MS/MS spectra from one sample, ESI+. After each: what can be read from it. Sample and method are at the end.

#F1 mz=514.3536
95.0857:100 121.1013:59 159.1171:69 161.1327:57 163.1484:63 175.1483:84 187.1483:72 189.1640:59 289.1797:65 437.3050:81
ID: Ion formula probably C28H52NO5S+. A better scan would help confirm this. Elutes at 4.7 min.
Assigned peaks: 189.1640 C14H21+; 187.1483 C14H19+; 175.1483 C13H19+; 163.1484 C12H19+; 161.1327 C12H17+; 159.1171 C12H15+; 121.1013 C9H13+; 95.0857 C7H11+

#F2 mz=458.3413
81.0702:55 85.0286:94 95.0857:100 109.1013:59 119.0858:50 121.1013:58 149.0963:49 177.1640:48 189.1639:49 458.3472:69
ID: Candidate ion formulas, none certain: C25H49NO4P+ (100% of fragment height). Low-mass fragments fit 121.1013 C9H13+, 119.0858 C9H11+, 109.1013 C8H13+, 95.0857 C7H11+, 85.0286 C4H5O2+, 81.0702 C6H9+. Elutes at 4.7 min.

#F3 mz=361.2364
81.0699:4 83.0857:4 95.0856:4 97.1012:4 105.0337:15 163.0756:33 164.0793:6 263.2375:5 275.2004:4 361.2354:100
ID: Ion formula probably C22H33O4+. Elutes at 4.8 min.
Assigned peaks: 361.2354 C22H33O4+ precursor; 275.2004 C18H27O2+ (C4H6O2 lost); 263.2375 C18H31O+ (C4H2O3 lost); 163.0756 C10H11O2+ (C12H22O2 lost); 105.0337 C7H5O+; 97.1012 C7H13+; 95.0856 C7H11+; 83.0857 C6H11+; 81.0699 C6H9+

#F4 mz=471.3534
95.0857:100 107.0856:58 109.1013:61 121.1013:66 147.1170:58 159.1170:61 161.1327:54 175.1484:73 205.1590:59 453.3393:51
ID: Ion formula probably C24H47N4O5+. This spectrum alone may not be enough to confirm it. Elutes at 4.8 min.
Possible structures for C24H46N4O5 [M+H]+ (probability): NCCCCCCNC(=O)CCCCC(=O)NCCCCCCNC(=O)CCCCC(=O)O, p=0.38; something else, p=0.62
Assigned peaks: 205.1590 C14H21O+; 175.1484 C13H19+; 161.1327 C12H17+; 159.1170 C12H15+; 147.1170 C11H15+; 121.1013 C9H13+; 109.1013 C8H13+; 107.0856 C8H11+; 95.0857 C7H11+

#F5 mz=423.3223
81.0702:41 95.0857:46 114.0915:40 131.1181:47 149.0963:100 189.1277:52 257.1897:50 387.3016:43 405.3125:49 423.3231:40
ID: Likely formula C24H42N2O4 ([M+H]+, ion C24H43N2O4+). A better scan would help confirm this. Elutes at 4.8 min.
Assigned peaks: 423.3231 C24H43N2O4+ precursor; 405.3125 C24H41N2O3+ (H2O lost); 387.3016 C24H39N2O2+ (2 H2O lost); 189.1277 C13H17O+; 149.0963 C10H13O+; 131.1181 C6H15N2O+; 114.0915 C6H12NO+; 95.0857 C7H11+; 81.0702 C6H9+

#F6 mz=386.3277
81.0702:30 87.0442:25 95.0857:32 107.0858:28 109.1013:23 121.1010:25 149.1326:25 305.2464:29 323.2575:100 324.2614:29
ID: Candidate ion formulas, none certain: C22H44NO4+ (90% of fragment height). Assuming C22H44NO4+: peaks explained: 323.2575 C20H35O3+, 305.2464 C20H33O2+, 149.1326 C11H17+, 121.1010 C9H13+, 109.1013 C8H13+, 107.0858 C8H11+, 95.0857 C7H11+, 87.0442 C4H7O2+, 81.0702 C6H9+. Elutes at 4.8 min.

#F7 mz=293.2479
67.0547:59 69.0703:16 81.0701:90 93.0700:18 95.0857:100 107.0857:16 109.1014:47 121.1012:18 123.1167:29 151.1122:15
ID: Tentatively the lipid FA 18:3 methyl ester (C19H32O2, [M+H]+). Elutes at 4.8 min.
Assigned peaks: 151.1122 C10H15O+ (C9H18O lost); 123.1167 C9H15+ (C10H18O2 lost); 121.1012 C9H13+ (C10H20O2 lost); 109.1014 C8H13+ (C11H20O2 lost); 107.0857 C8H11+ (C11H22O2 lost); 95.0857 C7H11+ (C12H22O2 lost); 93.0700 C7H9+; 81.0701 C6H9+; 69.0703 C5H9+; 67.0547 C5H7+

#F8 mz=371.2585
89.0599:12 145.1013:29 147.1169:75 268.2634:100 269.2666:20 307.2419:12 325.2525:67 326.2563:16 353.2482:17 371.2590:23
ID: The ion is C24H35O3+. Class: Steroids and steroid derivatives. Elutes at 4.8 min.
Possible structures for C24H36O4 [M+H-H2O]+ (probability): 3,12-Diketocholanic acid, CC(CCC(=O)O)C1CCC2C3CCC4CC(=O)CCC4(C)C3CC(=O)C12C, p=0.24; something else, p=0.76
Assigned peaks: 371.2590 C24H35O3+ precursor; 353.2482 C24H33O2+ (H2O lost); 325.2525 C23H33O+ (CH2O2 lost); 307.2419 C23H31+ (CH2O2 + H2O lost); 147.1169 C11H15+; 145.1013 C11H13+

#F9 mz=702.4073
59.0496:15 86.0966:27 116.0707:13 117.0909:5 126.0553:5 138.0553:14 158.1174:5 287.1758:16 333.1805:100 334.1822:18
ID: Low-mass fragments fit 116.0707 C5H10NO2+, 86.0966 C5H12N+, 59.0496 C3H7O+. Elutes at 4.8 min.

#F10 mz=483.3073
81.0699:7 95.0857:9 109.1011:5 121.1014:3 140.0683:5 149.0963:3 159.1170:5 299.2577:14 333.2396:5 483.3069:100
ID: Tentatively the lipid LPG O-17:1 (C23H47O8P, [M+H]+). A better scan would help confirm this. Elutes at 4.9 min.
Assigned peaks: 483.3069 C23H48O8P+ precursor; 299.2577 C18H35O3+ (C5H13O5P lost); 159.1170 C12H15+; 149.0963 C10H13O+; 121.1014 C9H13+; 109.1011 C8H13+; 95.0857 C7H11+; 81.0699 C6H9+

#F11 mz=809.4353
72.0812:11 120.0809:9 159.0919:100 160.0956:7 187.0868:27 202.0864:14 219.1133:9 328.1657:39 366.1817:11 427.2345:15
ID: Ion formula probably C44H57N8O7+. Elutes at 4.9 min.
Assigned peaks: 366.1817 C21H24N3O3+; 328.1657 C18H22N3O3+; 219.1133 C12H15N2O2+; 202.0864 C12H12NO2+; 187.0868 C11H11N2O+; 159.0919 C10H11N2+; 72.0812 C4H10N+

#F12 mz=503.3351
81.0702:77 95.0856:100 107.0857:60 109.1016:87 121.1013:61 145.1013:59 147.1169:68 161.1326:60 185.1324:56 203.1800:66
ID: Low-mass fragments fit 161.1326 C12H17+, 147.1169 C11H15+, 145.1013 C11H13+, 121.1013 C9H13+, 109.1016 C8H13+, 107.0857 C8H11+, 95.0856 C7H11+, 81.0702 C6H9+. Elutes at 4.9 min.

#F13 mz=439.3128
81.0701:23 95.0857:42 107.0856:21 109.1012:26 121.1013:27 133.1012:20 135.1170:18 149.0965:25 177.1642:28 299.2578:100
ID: Low-mass fragments fit 135.1170 C10H15+, 133.1012 C10H13+, 121.1013 C9H13+, 109.1012 C8H13+, 107.0856 C8H11+, 95.0857 C7H11+, 81.0701 C6H9+. Elutes at 4.9 min.

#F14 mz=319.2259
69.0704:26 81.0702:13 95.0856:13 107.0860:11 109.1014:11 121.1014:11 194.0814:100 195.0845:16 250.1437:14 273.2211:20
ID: Likely formula C20H30O3 ([M+H]+, ion C20H31O3+). Elutes at 4.9 min.

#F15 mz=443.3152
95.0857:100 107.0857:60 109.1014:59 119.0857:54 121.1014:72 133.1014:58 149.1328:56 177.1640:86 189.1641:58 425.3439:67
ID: Likely formula C28H42O4 ([M+H]+, ion C28H43O4+). Elutes at 4.9 min.
Possible structures for C28H42O4 [M+H]+ (probability): Triptocalline A, CC1=C2CCC3C(C)(CCC4(C)C5CC(C)C(=O)C(O)C5(C)CCC34C)C2CC(O)C1=O, p=0.11; Ilekudinnol B, C=C1C(O)C(O)CC2(C)C1CCC1C3CCC4(C(=O)O)CCC(C)C(C)C4C3=CCC12C, p=0.06; something else, p=0.83
Assigned peaks: 189.1641 C14H21+; 177.1640 C13H21+; 149.1328 C11H17+; 133.1014 C10H13+; 121.1014 C9H13+; 119.0857 C9H11+; 109.1014 C8H13+; 107.0857 C8H11+; 95.0857 C7H11+

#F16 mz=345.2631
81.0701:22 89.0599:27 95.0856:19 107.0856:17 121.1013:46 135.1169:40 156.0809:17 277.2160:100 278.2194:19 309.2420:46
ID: Tentatively the lipid FA 18:1;O3 methyl ester (C19H36O5, [M+H]+). Elutes at 5.0 min.
Assigned peaks: 309.2420 C19H33O3+ (2 H2O lost); 277.2160 C18H29O2+ (CH8O3 lost); 135.1169 C10H15+; 121.1013 C9H13+; 107.0856 C8H11+; 95.0856 C7H11+; 81.0701 C6H9+

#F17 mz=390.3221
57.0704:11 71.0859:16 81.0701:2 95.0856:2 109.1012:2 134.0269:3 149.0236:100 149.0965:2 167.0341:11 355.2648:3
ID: Likely formula C21H40O5 ([M+NH4]+, ion C21H44NO5+). Elutes at 5.0 min.

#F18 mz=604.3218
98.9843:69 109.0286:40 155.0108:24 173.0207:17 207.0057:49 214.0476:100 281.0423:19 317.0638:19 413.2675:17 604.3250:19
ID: Likely formula C34H47NO7 ([M+Na]+, ion C34H47NNaO7+). A better scan would help confirm this. Elutes at 5.0 min.
Possible structures for C34H47NO7 [M+Na]+ (probability): CC(CCC(=O)O)C1CCC2C3C(O)CC4CC(OC(=O)CC5C(=O)Nc6ccccc65)CCC4(C)C3CC(O)C12C (in silico), p=0.14; something else, p=0.86
Assigned peaks: 604.3250 C34H47NNaO7+ precursor; 281.0423 C14H10NaO5+; 214.0476 C10H9NNaO3+; 173.0207 C8H6NaO3+; 109.0286 C6H5O2+

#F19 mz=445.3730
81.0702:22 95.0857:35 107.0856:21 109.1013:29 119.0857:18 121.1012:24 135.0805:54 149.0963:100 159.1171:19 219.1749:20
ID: Candidate ion formulas, none certain: C26H53O3S+ (100% of fragment height). Low-mass fragments fit 159.1171 C12H15+, 121.1012 C9H13+, 119.0857 C9H11+, 109.1013 C8H13+, 107.0856 C8H11+, 95.0857 C7H11+, 81.0702 C6H9+. Elutes at 5.0 min.

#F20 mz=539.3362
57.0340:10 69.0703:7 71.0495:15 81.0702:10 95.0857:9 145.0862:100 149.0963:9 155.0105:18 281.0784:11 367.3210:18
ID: Ion formula probably C26H52O9P+. Elutes at 5.1 min.
Assigned peaks: 367.3210 C23H43O3+ (C3H9O6P lost); 281.0784 C10H18O7P+; 155.0105 C3H8O5P+; 149.0963 C10H13O+; 145.0862 C7H13O3+; 95.0857 C7H11+; 81.0702 C6H9+; 71.0495 C4H7O+; 69.0703 C5H9+; 57.0340 C3H5O+

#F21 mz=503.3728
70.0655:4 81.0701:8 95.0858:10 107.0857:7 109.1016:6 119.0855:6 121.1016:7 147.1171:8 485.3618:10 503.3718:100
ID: Neutral losses: H2O to 485.3618. Low-mass fragments fit 147.1171 C11H15+, 121.1016 C9H13+, 119.0855 C9H11+, 109.1016 C8H13+, 107.0857 C8H11+, 95.0858 C7H11+, 81.0701 C6H9+, 70.0655 C4H8N+. Elutes at 5.1 min.

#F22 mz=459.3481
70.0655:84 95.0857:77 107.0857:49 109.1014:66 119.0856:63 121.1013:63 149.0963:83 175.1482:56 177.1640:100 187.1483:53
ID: Low-mass fragments fit 121.1013 C9H13+, 119.0856 C9H11+, 109.1014 C8H13+, 107.0857 C8H11+, 95.0857 C7H11+, 70.0655 C4H8N+. Elutes at 5.1 min.

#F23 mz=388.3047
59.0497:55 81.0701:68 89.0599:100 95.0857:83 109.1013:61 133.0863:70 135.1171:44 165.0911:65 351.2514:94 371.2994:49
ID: Ion formula probably C21H42NO5+. This ion alone may not settle the call. Elutes at 5.1 min.
Assigned peaks: 165.0911 C10H13O2+; 135.1171 C10H15+; 109.1013 C8H13+; 95.0857 C7H11+; 81.0701 C6H9+; 59.0497 C3H7O+

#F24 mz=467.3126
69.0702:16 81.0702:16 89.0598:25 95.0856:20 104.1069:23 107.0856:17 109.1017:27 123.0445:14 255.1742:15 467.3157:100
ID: Candidate ion formulas, none certain: C25H43N2O6+ (100% of fragment height). Low-mass fragments fit 123.0445 C7H7O2+, 109.1017 C8H13+, 107.0856 C8H11+, 104.1069 C5H14NO+, 95.0856 C7H11+, 89.0598 C4H9O2+, 81.0702 C6H9+, 69.0702 C5H9+. Elutes at 5.1 min.

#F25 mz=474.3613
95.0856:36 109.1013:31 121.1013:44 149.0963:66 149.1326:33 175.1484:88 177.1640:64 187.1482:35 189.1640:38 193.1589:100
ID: Ion formula probably C29H48NO4+. This ion alone may not settle the call. Elutes at 5.1 min.
Assigned peaks: 193.1589 C13H21O+; 189.1640 C14H21+; 187.1482 C14H19+; 177.1640 C13H21+; 175.1484 C13H19+; 149.1326 C11H17+; 149.0963 C10H13O+; 121.1013 C9H13+; 109.1013 C8H13+; 95.0856 C7H11+

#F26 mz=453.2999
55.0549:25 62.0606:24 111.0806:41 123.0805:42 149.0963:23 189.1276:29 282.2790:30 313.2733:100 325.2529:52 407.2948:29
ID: Likely formula C29H40O4 ([M+H]+, ion C29H41O4+). Elutes at 5.1 min.
Assigned peaks: 407.2948 C28H39O2+ (CH2O2 lost); 325.2529 C23H33O+ (C6H8O3 lost); 189.1276 C13H17O+; 149.0963 C10H13O+; 123.0805 C8H11O+; 111.0806 C7H11O+; 55.0549 C4H7+

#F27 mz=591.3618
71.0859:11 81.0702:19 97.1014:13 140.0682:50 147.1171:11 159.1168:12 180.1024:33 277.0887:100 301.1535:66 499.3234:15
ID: Low-mass fragments fit 159.1168 C12H15+, 147.1171 C11H15+, 97.1014 C7H13+, 81.0702 C6H9+, 71.0859 C5H11+. Elutes at 5.1 min.

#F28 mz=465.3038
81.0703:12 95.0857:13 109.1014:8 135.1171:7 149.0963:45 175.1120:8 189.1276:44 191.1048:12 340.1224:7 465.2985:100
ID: Low-mass fragments fit 135.1171 C10H15+, 109.1014 C8H13+, 95.0857 C7H11+, 81.0703 C6H9+. Elutes at 5.2 min.

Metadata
Organism: Mus musculus
MS platform: Q Exactive
Sample: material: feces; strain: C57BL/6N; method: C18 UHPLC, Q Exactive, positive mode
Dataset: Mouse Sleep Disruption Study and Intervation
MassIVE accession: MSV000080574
